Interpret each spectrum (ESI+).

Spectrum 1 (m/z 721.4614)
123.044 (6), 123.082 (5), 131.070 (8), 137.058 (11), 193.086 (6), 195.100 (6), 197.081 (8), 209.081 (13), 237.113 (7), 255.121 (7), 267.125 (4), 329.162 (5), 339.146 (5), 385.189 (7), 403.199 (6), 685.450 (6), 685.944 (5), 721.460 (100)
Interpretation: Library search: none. No formula scored well. Retention 8.0 min.

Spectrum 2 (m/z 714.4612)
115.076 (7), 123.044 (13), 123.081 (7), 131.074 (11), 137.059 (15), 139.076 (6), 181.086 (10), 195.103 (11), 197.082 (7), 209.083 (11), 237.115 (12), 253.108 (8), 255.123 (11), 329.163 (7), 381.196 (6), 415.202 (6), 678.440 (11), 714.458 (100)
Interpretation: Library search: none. No formula scored well. Mass differences fit 2 H2O to 678.440. Retention 7.7 min.

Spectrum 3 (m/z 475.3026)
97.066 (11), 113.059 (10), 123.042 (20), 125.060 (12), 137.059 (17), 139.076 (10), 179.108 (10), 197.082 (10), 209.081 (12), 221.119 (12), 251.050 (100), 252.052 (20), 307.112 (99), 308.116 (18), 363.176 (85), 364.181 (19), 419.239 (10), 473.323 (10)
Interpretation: Tentative composition C28H44O4P+. This scan alone may not settle the call. Retention 7.8 min.

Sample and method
Organism: Homo sapiens
MS platform: maXis
Run details: extract: 90% ethanol, resuspended in 50% methanol; method: C18 RP-UHPLC, positive ESI, Bruker maXis Impact HD; material: feces (swab extract)
Data set: feeding study
